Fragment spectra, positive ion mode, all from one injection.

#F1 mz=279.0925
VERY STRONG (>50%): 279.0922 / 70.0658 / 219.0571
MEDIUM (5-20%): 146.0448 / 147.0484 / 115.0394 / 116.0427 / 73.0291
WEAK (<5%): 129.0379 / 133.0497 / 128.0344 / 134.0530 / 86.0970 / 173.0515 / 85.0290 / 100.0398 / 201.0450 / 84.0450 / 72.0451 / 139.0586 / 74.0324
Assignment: By mass alone: 146.0448 C5H8NO4+. Elutes at 3.5 min.

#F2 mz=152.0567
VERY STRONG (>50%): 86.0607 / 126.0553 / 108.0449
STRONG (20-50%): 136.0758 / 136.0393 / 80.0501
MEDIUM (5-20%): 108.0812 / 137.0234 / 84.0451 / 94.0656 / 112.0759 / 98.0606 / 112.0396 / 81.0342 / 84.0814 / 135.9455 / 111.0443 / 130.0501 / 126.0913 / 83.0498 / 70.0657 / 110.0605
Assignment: Ion formula probably C5H6N5O+. This scan alone may not settle the call. Some main peaks are unassigned, so the spectrum may be mixed. Elutes at 3.6 min.

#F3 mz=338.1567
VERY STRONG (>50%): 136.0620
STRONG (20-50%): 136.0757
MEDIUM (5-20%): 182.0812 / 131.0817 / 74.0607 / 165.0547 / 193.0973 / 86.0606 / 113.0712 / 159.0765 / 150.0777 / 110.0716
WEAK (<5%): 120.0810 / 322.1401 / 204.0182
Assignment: Likely formula C13H19N7O4 ([M+H]+, ion C13H20N7O4+). Likely class: Purine nucleosides. This scan alone may not settle the call. Elutes at 3.6 min.
Peak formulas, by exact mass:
- 193.0973 C10H13N2O2+
- 182.0812 C9H12NO3+
- 159.0765 C6H11N2O3+
- 150.0777 C6H8N5+
- 136.0757 C8H10NO+
- 136.0620 C5H6N5+
- 131.0817 C5H11N2O2+
- 120.0810 C8H10N+
- 113.0712 C5H9N2O+
- 110.0716 C5H8N3+
- 86.0606 C4H8NO+
- 74.0607 C3H8NO+

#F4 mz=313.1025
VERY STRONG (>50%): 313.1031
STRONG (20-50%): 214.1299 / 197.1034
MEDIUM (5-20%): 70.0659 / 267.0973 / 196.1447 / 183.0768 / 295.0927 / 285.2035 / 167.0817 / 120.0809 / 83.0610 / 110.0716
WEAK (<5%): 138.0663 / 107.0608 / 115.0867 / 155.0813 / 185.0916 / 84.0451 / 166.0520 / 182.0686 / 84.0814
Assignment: Losses from the precursor: H2O to 295.0927, CH2O2 to 267.0973. By mass alone: 167.0817 C8H11N2O2+, 138.0663 C6H8N3O+, 120.0809 C8H10N+, 115.0867 C5H11N2O+, 110.0716 C5H8N3+, 107.0608 C6H7N2+, 84.0814 C5H10N+, 83.0610 C4H7N2+. Commonly read as 120.0809 (phenylalanine immonium), 110.0716 (histidine immonium), though other structures fit. Elutes at 3.6 min.

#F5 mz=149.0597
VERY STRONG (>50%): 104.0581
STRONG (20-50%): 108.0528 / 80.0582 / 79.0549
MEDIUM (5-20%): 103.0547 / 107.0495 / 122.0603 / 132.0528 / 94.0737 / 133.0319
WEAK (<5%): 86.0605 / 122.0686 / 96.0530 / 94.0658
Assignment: Likely formula C9H8O2 ([M+H]+, ion C9H9O2+). Some main peaks are unassigned, so the spectrum may be mixed. Elutes at 3.6 min.

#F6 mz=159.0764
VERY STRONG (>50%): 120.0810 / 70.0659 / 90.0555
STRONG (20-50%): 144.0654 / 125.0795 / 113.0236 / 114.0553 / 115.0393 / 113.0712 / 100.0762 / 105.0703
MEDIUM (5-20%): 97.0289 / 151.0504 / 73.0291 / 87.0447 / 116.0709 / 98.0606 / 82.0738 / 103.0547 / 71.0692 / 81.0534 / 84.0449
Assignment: Ion formula probably C6H11N2O3+. Elutes at 3.6 min.
Peak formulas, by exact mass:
- 116.0709 C5H10NO2+ (HNCO lost)
- 115.0393 C5H7O3+ (CH4N2 lost)
- 114.0553 C5H8NO2+ (CH3NO lost)
- 113.0712 C5H9N2O+ (CH2O2 lost)
- 113.0236 C5H5O3+ (CH6N2 lost)
- 100.0762 C5H10NO+ (CHNO2 lost)
- 98.0606 C5H8NO+ (CH3NO2 lost)
- 97.0289 C5H5O2+ (CH6N2O lost)
- 90.0555 C3H8NO2+ (C3H3NO lost)
- 87.0447 C4H7O2+ (C2H4N2O lost)
- 84.0449 C4H6NO+ (C2H5NO2 lost)
- 73.0291 C3H5O2+ (C3H6N2O lost)
- 70.0659 C4H8N+ (C2H3NO3 lost)

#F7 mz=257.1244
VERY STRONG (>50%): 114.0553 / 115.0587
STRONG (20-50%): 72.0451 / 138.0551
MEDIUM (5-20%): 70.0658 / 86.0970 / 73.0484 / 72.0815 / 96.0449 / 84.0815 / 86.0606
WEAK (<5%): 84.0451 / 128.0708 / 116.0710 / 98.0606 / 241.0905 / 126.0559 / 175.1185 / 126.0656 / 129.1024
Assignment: Ion formula probably C10H17N4O4+. Elutes at 3.6 min.
Peak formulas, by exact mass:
- 138.0551 C7H8NO2+
- 128.0708 C6H10NO2+
- 126.0559 C6H8NO2+
- 116.0710 C5H10NO2+
- 114.0553 C5H8NO2+
- 98.0606 C5H8NO+
- 96.0449 C5H6NO+
- 86.0970 C5H12N+
- 86.0606 C4H8NO+
- 84.0815 C5H10N+
- 84.0451 C4H6NO+
- 72.0815 C4H10N+
- 72.0451 C3H6NO+
- 70.0658 C4H8N+

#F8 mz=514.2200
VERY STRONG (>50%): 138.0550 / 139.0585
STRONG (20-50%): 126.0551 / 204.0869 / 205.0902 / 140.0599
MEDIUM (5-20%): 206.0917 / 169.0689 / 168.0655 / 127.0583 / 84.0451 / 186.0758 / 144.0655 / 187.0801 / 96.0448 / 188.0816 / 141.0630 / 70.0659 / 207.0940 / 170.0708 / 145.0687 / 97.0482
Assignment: By mass alone: 168.0655 C8H10NO3+, 144.0655 C6H10NO3+, 138.0550 C7H8NO2+, 126.0551 C6H8NO2+, 96.0448 C5H6NO+, 84.0451 C4H6NO+. Commonly read as 84.0451 (glutamate or glutamine fragment), though other structures fit. Elutes at 3.7 min.

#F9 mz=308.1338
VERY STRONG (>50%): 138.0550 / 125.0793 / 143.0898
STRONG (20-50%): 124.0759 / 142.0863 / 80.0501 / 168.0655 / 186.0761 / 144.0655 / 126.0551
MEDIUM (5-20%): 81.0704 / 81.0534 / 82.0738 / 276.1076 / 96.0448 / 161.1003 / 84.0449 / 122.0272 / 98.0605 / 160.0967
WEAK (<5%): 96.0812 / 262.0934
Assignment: Likely formula C12H21NO8 ([M+H]+, ion C12H22NO8+). Elutes at 3.7 min.
Peak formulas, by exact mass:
- 276.1076 C11H18NO7+ (CH4O lost)
- 262.0934 C10H16NO7+ (C2H6O lost)
- 186.0761 C8H12NO4+
- 168.0655 C8H10NO3+
- 160.0967 C7H14NO3+
- 144.0655 C6H10NO3+
- 142.0863 C7H12NO2+
- 138.0550 C7H8NO2+
- 126.0551 C6H8NO2+
- 124.0759 C7H10NO+
- 98.0605 C5H8NO+
- 96.0812 C6H10N+
- 96.0448 C5H6NO+
- 84.0449 C4H6NO+
- 81.0704 C6H9+
- 80.0501 C5H6N+

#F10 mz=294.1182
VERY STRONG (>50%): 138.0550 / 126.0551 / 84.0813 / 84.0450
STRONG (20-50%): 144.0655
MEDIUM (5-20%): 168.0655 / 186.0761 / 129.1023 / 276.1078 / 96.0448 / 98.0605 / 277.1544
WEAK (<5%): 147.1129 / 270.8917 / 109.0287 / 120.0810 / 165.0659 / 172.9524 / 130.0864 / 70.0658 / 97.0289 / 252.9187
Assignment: [M+H]+ of C11H19NO8; probably N-Acetylmuramic Acid, CC(=O)NC1C(O)OC(CO)C(O)C1OC(C)C(=O)O or a near isomer. Likely class: Organooxygen compounds. Elutes at 3.7 min.
Possible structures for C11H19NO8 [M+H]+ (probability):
- N-Acetylmuramic Acid, CC(=O)NC1C(O)OC(CO)C(O)C1OC(C)C(=O)O 0.61
- none of these 0.39
Peak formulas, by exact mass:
- 276.1078 C11H18NO7+ (H2O lost)
- 186.0761 C8H12NO4+
- 168.0655 C8H10NO3+
- 144.0655 C6H10NO3+
- 138.0550 C7H8NO2+
- 126.0551 C6H8NO2+
- 109.0287 C6H5O2+
- 98.0605 C5H8NO+
- 96.0448 C5H6NO+
- 84.0813 C5H10N+
- 84.0450 C4H6NO+

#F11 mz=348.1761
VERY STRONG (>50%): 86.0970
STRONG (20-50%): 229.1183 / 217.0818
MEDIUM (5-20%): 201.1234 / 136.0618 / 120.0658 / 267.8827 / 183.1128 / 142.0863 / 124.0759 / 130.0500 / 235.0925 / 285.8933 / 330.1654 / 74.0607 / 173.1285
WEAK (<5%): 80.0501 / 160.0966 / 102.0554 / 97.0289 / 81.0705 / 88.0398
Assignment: [M+H]+ of C14H25N3O7; a weak lead is Ile-Asp-Thr, CCC(C)C(N)C(=O)NC(CC(=O)O)C(=O)NC(C(=O)O)C(C)O or something close to it. Likely class: Polypeptides. Elutes at 3.7 min.
Possible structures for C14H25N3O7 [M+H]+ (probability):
- Ile-Asp-Thr, CCC(C)C(N)C(=O)NC(CC(=O)O)C(=O)NC(C(=O)O)C(C)O 0.35
- Leu-Asp-Thr, CC(C)CC(N)C(=O)NC(CC(=O)O)C(=O)NC(C(=O)O)C(C)O 0.05
- none of these 0.60
Peak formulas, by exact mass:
- 235.0925 C8H15N2O6+
- 229.1183 C10H17N2O4+
- 217.0818 C8H13N2O5+
- 201.1234 C9H17N2O3+
- 183.1128 C9H15N2O2+
- 173.1285 C8H17N2O2+
- 160.0966 C7H14NO3+
- 142.0863 C7H12NO2+
- 130.0500 C5H8NO3+
- 124.0759 C7H10NO+
- 120.0658 C4H10NO3+
- 102.0554 C4H8NO2+
- 97.0289 C5H5O2+
- 88.0398 C3H6NO2+
- 86.0970 C5H12N+
- 81.0705 C6H9+
- 80.0501 C5H6N+
- 74.0607 C3H8NO+

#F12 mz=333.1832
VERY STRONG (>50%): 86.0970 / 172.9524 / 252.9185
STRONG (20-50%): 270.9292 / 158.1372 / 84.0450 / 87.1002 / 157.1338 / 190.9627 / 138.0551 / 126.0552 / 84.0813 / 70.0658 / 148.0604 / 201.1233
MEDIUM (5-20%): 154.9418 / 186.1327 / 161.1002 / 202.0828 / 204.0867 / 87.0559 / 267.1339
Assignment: By mass alone: 157.1338 C8H17N2O+, 126.0552 C6H8NO2+, 87.0559 C3H7N2O+, 86.0970 C5H12N+, 84.0813 C5H10N+, 84.0450 C4H6NO+. Commonly read as 86.0970 (leucine or isoleucine immonium), 84.0813 (lysine or pipecolate immonium), 84.0450 (glutamate or glutamine fragment), though other structures fit. Elutes at 3.8 min.

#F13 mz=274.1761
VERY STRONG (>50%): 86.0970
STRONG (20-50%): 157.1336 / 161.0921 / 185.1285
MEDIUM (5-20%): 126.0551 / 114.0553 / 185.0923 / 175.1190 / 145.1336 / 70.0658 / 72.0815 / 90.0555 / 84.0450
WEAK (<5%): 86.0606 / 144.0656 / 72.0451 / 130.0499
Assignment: Likely formula C12H23N3O4 ([M+H]+, ion C12H24N3O4+). Likely class: Polypeptides. Elutes at 3.8 min.
Possible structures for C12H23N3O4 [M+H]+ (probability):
- Ile-Ala-Ala, CCC(C)C(N)C(=O)NC(C)C(=O)NC(C)C(=O)O 0.13
- Leu-Ala-Ala, CC(C)CC(N)C(=O)NC(C)C(=O)NC(C)C(=O)O 0.07
- Ala-Ile-Ala, CCC(C)C(NC(=O)C(C)N)C(=O)NC(C)C(=O)O 0.05
- Ala-Leu-Ala, CC(C)CC(NC(=O)C(C)N)C(=O)NC(C)C(=O)O 0.03
- none of these 0.72
Peak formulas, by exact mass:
- 185.1285 C9H17N2O2+ (C3H7NO2 lost)
- 185.0923 C8H13N2O3+ (C4H11NO lost)
- 161.0921 C6H13N2O3+
- 157.1336 C8H17N2O+
- 145.1336 C7H17N2O+
- 144.0656 C6H10NO3+
- 126.0551 C6H8NO2+
- 114.0553 C5H8NO2+
- 90.0555 C3H8NO2+
- 86.0970 C5H12N+
- 86.0606 C4H8NO+
- 84.0450 C4H6NO+
- 72.0815 C4H10N+
- 72.0451 C3H6NO+
- 70.0658 C4H8N+

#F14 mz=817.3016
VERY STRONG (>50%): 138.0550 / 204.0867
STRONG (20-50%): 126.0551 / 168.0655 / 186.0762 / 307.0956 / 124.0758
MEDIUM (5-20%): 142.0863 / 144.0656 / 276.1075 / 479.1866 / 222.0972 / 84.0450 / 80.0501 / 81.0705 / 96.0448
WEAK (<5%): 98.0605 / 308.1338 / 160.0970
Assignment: Ion formula probably C39H49N2O17+. Elutes at 3.8 min.
Peak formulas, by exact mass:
- 308.1338 C12H22NO8+
- 276.1075 C11H18NO7+
- 222.0972 C8H16NO6+
- 204.0867 C8H14NO5+
- 186.0762 C8H12NO4+
- 168.0655 C8H10NO3+
- 144.0656 C6H10NO3+
- 142.0863 C7H12NO2+
- 138.0550 C7H8NO2+
- 126.0551 C6H8NO2+
- 124.0758 C7H10NO+
- 98.0605 C5H8NO+
- 96.0448 C5H6NO+
- 84.0450 C4H6NO+
- 81.0705 C6H9+
- 80.0501 C5H6N+

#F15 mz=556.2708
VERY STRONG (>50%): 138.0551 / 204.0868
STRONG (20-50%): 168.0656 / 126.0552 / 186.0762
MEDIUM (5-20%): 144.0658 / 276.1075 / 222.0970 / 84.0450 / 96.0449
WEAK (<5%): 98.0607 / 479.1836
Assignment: Likely formula C22H38N2O13 ([M+NH4]+, ion C22H42N3O13+). Likely class: Organooxygen compounds. Elutes at 3.8 min.
Peak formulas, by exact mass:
- 276.1075 C11H18NO7+
- 222.0970 C8H16NO6+
- 204.0868 C8H14NO5+
- 186.0762 C8H12NO4+
- 168.0656 C8H10NO3+
- 144.0658 C6H10NO3+
- 138.0551 C7H8NO2+
- 126.0552 C6H8NO2+
- 98.0607 C5H8NO+
- 96.0449 C5H6NO+
- 84.0450 C4H6NO+

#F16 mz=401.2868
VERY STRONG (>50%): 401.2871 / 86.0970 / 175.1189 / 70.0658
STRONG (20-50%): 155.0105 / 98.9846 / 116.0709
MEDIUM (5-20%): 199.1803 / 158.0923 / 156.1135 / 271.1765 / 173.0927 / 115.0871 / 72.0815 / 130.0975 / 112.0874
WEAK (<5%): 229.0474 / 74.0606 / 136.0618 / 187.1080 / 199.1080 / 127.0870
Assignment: [M+H]+ of C18H36N6O4; a weak lead is Ile-Arg-Leu, CCC(C)C(N)C(=O)NC(CCCN=C(N)N)C(=O)NC(CC(C)C)C(=O)O or something close to it. Likely class: Polypeptides. Elutes at 3.8 min.
Peak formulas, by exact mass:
- 401.2871 precursor
- 271.1765 C12H23N4O3+
- 199.1803 C11H23N2O+
- 199.1080 C9H15N2O3+
- 187.1080 C8H15N2O3+
- 175.1189 C6H15N4O2+
- 173.0927 C7H13N2O3+
- 158.0923 C6H12N3O2+
- 156.1135 C7H14N3O+
- 136.0618 C5H6N5+
- 130.0975 C5H12N3O+
- 127.0870 C6H11N2O+
- 116.0709 C5H10NO2+
- 115.0871 C5H11N2O+
- 112.0874 C5H10N3+
- 86.0970 C5H12N+
- 74.0606 C3H8NO+
- 72.0815 C4H10N+
- 70.0658 C4H8N+

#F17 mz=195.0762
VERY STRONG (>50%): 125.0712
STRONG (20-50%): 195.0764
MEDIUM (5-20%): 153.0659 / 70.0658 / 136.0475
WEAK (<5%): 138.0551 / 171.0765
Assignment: [M+H-H2O]+ of C9H12N2O4; a weak lead is O=C(O)CC1NC(=O)C2CCCN2C1=O or something close to it. Elutes at 3.8 min.
Possible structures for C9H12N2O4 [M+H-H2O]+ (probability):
- O=C(O)CC1NC(=O)C2CCCN2C1=O 0.59
- none of these 0.41
Peak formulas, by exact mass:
- 195.0764 precursor
- 153.0659 C7H9N2O2+ (C2H2O lost)
- 125.0712 C6H9N2O+ (C3H2O2 lost)
- 70.0658 C4H8N+

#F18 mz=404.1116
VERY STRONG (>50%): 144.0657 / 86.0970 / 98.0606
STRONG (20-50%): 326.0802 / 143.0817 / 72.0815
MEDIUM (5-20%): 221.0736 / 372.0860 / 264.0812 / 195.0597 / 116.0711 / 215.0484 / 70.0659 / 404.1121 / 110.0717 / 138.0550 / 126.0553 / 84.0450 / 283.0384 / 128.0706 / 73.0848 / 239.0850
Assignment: [M+H]+ of C15H21N3O8S; best candidate, uncertain: COC1(NC(=O)CCCC(N)C(=O)O)C(=O)N2C(C(=O)O)=C(CO)CSC21. Elutes at 3.8 min.
Possible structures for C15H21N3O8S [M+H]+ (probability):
- COC1(NC(=O)CCCC(N)C(=O)O)C(=O)N2C(C(=O)O)=C(CO)CSC21 0.68
- none of these 0.32
Peak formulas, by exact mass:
- 404.1121 precursor
- 372.0860 C14H18N3O7S+ (CH4O lost)
- 326.0802 C13H16N3O5S+ (C2H6O3 lost)
- 283.0384 C11H11N2O5S+
- 264.0812 C12H14N3O2S+
- 239.0850 C11H15N2O2S+
- 215.0484 C8H11N2O3S+
- 195.0597 C9H11N2OS+
- 144.0657 C6H10NO3+
- 143.0817 C6H11N2O2+
- 138.0550 C7H8NO2+
- 128.0706 C6H10NO2+
- 126.0553 C6H8NO2+
- 116.0711 C5H10NO2+
- 110.0717 C5H8N3+
- 98.0606 C5H8NO+
- 86.0970 C5H12N+
- 84.0450 C4H6NO+
- 72.0815 C4H10N+
- 70.0659 C4H8N+

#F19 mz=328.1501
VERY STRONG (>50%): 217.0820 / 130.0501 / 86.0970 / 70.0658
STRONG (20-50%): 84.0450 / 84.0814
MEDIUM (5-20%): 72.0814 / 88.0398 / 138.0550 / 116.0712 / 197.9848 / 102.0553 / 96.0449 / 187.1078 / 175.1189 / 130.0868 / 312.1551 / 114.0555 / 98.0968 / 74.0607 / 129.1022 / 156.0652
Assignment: Likely formula C14H21N3O6 ([M+H]+, ion C14H22N3O6+). Elutes at 3.9 min.
Peak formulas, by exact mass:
- 217.0820 C8H13N2O5+
- 187.1078 C8H15N2O3+
- 156.0652 C7H10NO3+
- 138.0550 C7H8NO2+
- 130.0868 C6H12NO2+
- 130.0501 C5H8NO3+
- 129.1022 C6H13N2O+
- 116.0712 C5H10NO2+
- 114.0555 C5H8NO2+
- 102.0553 C4H8NO2+
- 98.0968 C6H12N+
- 96.0449 C5H6NO+
- 88.0398 C3H6NO2+
- 86.0970 C5H12N+
- 84.0814 C5H10N+
- 84.0450 C4H6NO+
- 74.0607 C3H8NO+
- 72.0814 C4H10N+
- 70.0658 C4H8N+

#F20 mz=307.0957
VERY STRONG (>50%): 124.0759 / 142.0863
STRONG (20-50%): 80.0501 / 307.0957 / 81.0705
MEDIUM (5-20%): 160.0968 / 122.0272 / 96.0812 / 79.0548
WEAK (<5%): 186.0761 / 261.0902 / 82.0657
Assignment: Likely formula C11H18N2O6S ([M+H]+, ion C11H19N2O6S+). Likely class: Carboxylic acids and derivatives. Elutes at 3.9 min.
Peak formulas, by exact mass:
- 307.0957 precursor
- 261.0902 C10H17N2O4S+ (CH2O2 lost)
- 186.0761 C8H12NO4+
- 160.0968 C7H14NO3+
- 142.0863 C7H12NO2+
- 124.0759 C7H10NO+
- 122.0272 C3H8NO2S+
- 96.0812 C6H10N+
- 81.0705 C6H9+
- 80.0501 C5H6N+
- 79.0548 C6H7+

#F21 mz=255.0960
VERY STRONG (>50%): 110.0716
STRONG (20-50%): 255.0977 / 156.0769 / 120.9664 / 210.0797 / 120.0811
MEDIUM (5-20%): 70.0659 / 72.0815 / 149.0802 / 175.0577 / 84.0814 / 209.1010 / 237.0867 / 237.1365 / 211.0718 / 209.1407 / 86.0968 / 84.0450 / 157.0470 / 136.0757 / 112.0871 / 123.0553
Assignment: By mass alone: 136.0757 C8H10NO+, 123.0553 C6H7N2O+, 120.0811 C8H10N+, 112.0871 C5H10N3+, 110.0716 C5H8N3+, 86.0968 C5H12N+, 84.0814 C5H10N+, 84.0450 C4H6NO+. Commonly read as 120.0811 (phenylalanine immonium), 110.0716 (histidine immonium), though other structures fit. Elutes at 3.9 min.

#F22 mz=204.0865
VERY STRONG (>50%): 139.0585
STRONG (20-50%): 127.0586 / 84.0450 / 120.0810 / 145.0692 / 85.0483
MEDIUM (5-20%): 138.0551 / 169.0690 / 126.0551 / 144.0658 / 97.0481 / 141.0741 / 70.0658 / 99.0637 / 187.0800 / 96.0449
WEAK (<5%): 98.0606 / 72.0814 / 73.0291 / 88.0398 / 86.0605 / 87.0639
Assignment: Composition C8H14NO5+; not identified further. Elutes at 3.9 min.

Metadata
Species: Streptomyces clavuligerus
Sample metadata: strain: ATCC 27064
Project: Streptomyces clavuligerus Lab
